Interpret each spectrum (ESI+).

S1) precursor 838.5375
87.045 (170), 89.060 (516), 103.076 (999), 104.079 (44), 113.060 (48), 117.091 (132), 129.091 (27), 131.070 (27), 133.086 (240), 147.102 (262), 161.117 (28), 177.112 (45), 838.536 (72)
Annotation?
C38H80NO18+; most likely C38H76O18 as [M+NH4]+. No structure assigned. Estimated probability 0.75. RT = 4.1 min.
Candidates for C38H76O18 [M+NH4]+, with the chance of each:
  C=CCOCCOCCOCCOCCOCCOCCOCCOCCOCCOCCOCCOCCOCCOCCOCCOCCOCCOC: 32%
  C=COCCCOCCOCCOCCOCCOCCOCCOCCOCCOCCOCCOCCOCCOCCOCCOCCOCCOC: 5%
  something else: 63%
Peak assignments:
  m/z 838.536 C38H80NO18+ precursor
  m/z 177.112 C8H17O4+
  m/z 147.102 C7H15O3+
  m/z 117.091 C6H13O2+
  m/z 113.060 C6H9O2+
  m/z 103.076 C5H11O2+
  m/z 89.060 C4H9O2+
  m/z 87.045 C4H7O2+

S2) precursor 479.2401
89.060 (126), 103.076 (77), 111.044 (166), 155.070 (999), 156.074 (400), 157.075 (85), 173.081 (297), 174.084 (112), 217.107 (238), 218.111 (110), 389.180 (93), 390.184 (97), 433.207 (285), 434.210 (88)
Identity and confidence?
Tentative composition C22H37O11+. The selected precursor is its M+2 isotope peak. Estimated probability 0.63. RT = 4.2 min

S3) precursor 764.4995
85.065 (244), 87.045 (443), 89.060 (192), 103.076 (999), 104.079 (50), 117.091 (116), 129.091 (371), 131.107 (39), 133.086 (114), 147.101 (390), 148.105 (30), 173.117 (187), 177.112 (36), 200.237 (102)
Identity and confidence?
C35H74NO16+; most likely C35H70O16 as [M+NH4]+. No structure assigned. Estimated probability 0.85. RT = 4.2 min.
Peak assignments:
  m/z 200.237 C13H30N+
  m/z 173.117 C9H17O3+
  m/z 147.101 C7H15O3+
  m/z 129.091 C7H13O2+
  m/z 117.091 C6H13O2+
  m/z 103.076 C5H11O2+
  m/z 89.060 C4H9O2+
  m/z 87.045 C4H7O2+
  m/z 85.065 C5H9O+

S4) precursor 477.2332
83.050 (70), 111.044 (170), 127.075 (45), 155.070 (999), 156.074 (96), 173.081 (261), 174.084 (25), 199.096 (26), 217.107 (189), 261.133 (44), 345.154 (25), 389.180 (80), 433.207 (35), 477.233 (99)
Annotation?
C22H37O11+; most likely C22H36O11 as [M+H]+. No structure assigned. Estimated probability 0.79. RT = 4.2 min.
Candidates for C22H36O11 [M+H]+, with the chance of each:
  O=C1CCCCC(=O)OCCOCCOC(=O)CCCCC(=O)OCCOCCOCCO1 (in silico): 20%
  something else: 80%
Peak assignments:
  m/z 477.233 C22H37O11+ precursor
  m/z 389.180 C18H29O9+
  m/z 261.133 C12H21O6+
  m/z 217.107 C10H17O5+
  m/z 127.075 C7H11O2+
  m/z 111.044 C6H7O2+
  m/z 83.050 C5H7O+

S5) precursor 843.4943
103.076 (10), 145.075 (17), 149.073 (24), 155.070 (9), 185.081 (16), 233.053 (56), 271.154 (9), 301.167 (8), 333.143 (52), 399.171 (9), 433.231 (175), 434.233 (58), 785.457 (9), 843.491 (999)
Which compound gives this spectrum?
C38H76NaO18+; most likely C38H76O18 as [M+Na]+. No structure assigned. This ion alone may not settle the call. Estimated probability 0.70. RT = 4.1 min.
Peak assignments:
  m/z 843.491 C38H76NaO18+ precursor
  m/z 433.231 C17H37O12+
  m/z 333.143 C11H25O11+
  m/z 233.053 C5H13O10+
  m/z 103.076 C5H11O2+

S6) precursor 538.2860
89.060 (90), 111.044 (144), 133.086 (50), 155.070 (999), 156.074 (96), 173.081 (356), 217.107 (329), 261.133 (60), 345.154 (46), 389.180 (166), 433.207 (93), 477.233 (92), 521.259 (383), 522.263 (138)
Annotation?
C24H44NO12+; most likely C24H40O12 as [M+NH4]+. No structure assigned. Class: Carboxylic acids and derivatives. Estimated probability 0.88. RT = 4.2 min.
Peak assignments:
  m/z 521.259 C24H41O12+
  m/z 477.233 C22H37O11+
  m/z 433.207 C20H33O10+
  m/z 389.180 C18H29O9+
  m/z 345.154 C16H25O8+
  m/z 261.133 C12H21O6+
  m/z 217.107 C10H17O5+
  m/z 111.044 C6H7O2+
  m/z 89.060 C4H9O2+

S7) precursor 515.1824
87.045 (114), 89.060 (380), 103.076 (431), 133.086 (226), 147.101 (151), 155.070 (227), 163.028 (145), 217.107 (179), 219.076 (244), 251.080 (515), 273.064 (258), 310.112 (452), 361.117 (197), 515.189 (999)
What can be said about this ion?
Fragments with one fitting formula: 89.060 C4H9O2+, 87.045 C4H7O2+. Commonly read as 89.060 (polyethylene glycol unit), though other structures fit. RT = 4.2 min

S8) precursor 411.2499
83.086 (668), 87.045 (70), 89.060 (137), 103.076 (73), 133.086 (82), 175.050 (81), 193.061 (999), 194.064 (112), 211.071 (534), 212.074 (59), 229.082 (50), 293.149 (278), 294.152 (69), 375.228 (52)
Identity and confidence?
Tentative formulas, best first: C21H35N2O6+ 0.68. If right, neutral C21H34N2O6, [M+H]+. If C21H35N2O6+: main product ions: 375.228 C21H31N2O4+, 293.149 C15H21N2O4+, 229.082 C9H13N2O5+, 211.071 C9H11N2O4+, 193.061 C9H9N2O3+, 175.050 C9H7N2O2+, 103.076 C5H11O2+, 87.045 C4H7O2+, 83.086 C6H11+. RT = 4.2 min

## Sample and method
Sample origin: Homo sapiens
Acquired on: Q Exactive
Preparation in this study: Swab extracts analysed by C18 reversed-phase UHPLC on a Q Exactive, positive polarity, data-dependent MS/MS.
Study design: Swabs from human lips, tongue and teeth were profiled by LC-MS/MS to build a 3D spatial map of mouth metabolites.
Method: C18 RP-UHPLC, Q Exactive, positive mode
Material: mouth swab
Dataset: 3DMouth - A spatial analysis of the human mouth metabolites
